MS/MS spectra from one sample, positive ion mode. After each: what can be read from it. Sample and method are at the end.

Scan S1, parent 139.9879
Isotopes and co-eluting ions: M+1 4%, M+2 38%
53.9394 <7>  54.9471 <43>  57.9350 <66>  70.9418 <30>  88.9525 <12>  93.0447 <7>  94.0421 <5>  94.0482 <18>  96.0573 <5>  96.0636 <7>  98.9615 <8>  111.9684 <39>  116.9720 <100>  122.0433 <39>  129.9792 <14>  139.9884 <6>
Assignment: Likely inorganic or metal-containing ion. Eluted at 3.5 min. CE 57.

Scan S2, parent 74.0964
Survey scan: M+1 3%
56.0497 <1>  57.0700 <3> [C4H9+]  74.0965 <100> [precursor]
Assignment: The ion is C4H12N+. Likely class: Organonitrogen compounds. Possibly formed in the source. Eluted at 3.5 min. CE 57.

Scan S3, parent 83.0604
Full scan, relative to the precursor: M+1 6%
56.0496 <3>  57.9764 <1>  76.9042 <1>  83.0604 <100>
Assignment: C4H7N2+; most likely C4H6N2 as [M+H]+. No structure assigned. Eluted at 3.6 min. CE 57.

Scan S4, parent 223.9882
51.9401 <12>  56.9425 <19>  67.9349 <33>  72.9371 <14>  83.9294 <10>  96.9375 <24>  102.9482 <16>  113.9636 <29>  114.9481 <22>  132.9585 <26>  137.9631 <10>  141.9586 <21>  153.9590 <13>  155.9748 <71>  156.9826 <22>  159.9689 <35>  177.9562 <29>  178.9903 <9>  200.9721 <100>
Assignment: Likely inorganic or metal-containing ion. The spectrum may be mixed. Eluted at 3.6 min. CE 57.

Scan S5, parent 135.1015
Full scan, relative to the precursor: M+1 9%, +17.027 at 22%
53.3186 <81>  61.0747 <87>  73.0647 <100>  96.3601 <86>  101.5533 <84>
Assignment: The ion is C6H15O3+. This scan alone may not settle the call. Some main peaks are unassigned, so the spectrum may be mixed. Eluted at 3.6 min. CE 57.

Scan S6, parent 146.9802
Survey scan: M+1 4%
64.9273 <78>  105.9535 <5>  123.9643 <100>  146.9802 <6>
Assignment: Likely inorganic or metal-containing ion. Eluted at 3.6 min. CE 57.

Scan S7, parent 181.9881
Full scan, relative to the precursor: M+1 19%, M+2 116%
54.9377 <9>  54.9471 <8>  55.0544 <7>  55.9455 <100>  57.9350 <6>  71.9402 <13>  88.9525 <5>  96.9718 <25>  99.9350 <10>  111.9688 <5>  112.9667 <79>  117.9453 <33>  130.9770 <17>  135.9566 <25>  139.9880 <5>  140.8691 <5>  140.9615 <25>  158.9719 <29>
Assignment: Likely inorganic or metal-containing ion. Eluted at 3.6 min. CE 57.

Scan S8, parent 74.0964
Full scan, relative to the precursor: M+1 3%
56.0497 <1>  57.0700 <3> [C4H9+]  74.0964 <100> [precursor]
Assignment: The ion is C4H12N+. Likely class: Organonitrogen compounds. Possibly formed in the source. Eluted at 3.6 min. CE 57.

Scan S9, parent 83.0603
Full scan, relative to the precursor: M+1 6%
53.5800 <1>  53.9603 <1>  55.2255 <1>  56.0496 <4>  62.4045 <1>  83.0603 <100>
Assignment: The ion is C4H7N2+. This scan alone may not settle the call. Eluted at 3.6 min. CE 57.

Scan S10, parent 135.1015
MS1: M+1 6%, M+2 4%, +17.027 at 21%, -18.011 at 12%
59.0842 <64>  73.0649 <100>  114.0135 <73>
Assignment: C6H15O3+; most likely C6H14O3 as [M+H]+. No structure assigned. Eluted at 3.7 min. CE 57.

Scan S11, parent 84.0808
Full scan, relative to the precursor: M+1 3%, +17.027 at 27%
56.0496 <45> [C3H6N+]  65.0448 <27>  84.0806 <100> [precursor]
Assignment: C5H10N+; most likely C5H9N as [M+H]+. No structure assigned. This scan alone may not settle the call. Eluted at 3.7 min. CE 57.
Ranked candidates for C5H9N [M+H]+: 0.28 Pentanenitrile, CCCCC#N; 0.03 2-Methylbutyronitrile, CCC(C)C#N; 0.69 not listed

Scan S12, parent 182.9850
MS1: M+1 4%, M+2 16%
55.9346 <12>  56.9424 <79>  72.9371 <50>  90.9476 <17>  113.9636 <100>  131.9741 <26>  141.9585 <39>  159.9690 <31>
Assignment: Likely inorganic or metal-containing ion. Eluted at 3.7 min. CE 57.

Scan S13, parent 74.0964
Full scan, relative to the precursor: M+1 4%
56.0496 <1>  57.0700 <3> [C4H9+]  74.0964 <100> [precursor]
Assignment: The ion is C4H12N+. Likely class: Organonitrogen compounds. Possibly formed in the source. Eluted at 3.7 min. CE 57.

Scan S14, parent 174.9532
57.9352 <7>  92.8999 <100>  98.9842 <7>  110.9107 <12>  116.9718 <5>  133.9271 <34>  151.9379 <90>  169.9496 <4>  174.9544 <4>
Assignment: Likely inorganic or metal-containing ion. Eluted at 3.7 min. CE 57.

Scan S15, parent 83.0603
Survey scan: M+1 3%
56.0496 <3> [C3H6N+]  63.3432 <1>  67.2239 <1>  83.0604 <100> [precursor]
Assignment: C4H7N2+; most likely C4H6N2 as [M+H]+. No structure assigned. This scan alone may not settle the call. Eluted at 3.7 min. CE 57.
Ranked candidates for C4H6N2 [M+H]+: 0.34 Fomepizole, Cc1cn[nH]c1; 0.66 not listed

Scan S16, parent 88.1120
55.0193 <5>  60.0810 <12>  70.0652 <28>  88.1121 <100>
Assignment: C5H14N+; most likely C5H13N as [M+H]+. No structure assigned. The spectrum may be mixed. Eluted at 3.7 min. CE 57.

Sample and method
MS platform: Thermo Q Exactive HF hybrid Orbitrap
Study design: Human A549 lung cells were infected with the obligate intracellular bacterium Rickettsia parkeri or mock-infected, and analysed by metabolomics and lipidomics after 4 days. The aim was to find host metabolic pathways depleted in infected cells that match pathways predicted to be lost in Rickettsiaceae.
Run type: blank
Title: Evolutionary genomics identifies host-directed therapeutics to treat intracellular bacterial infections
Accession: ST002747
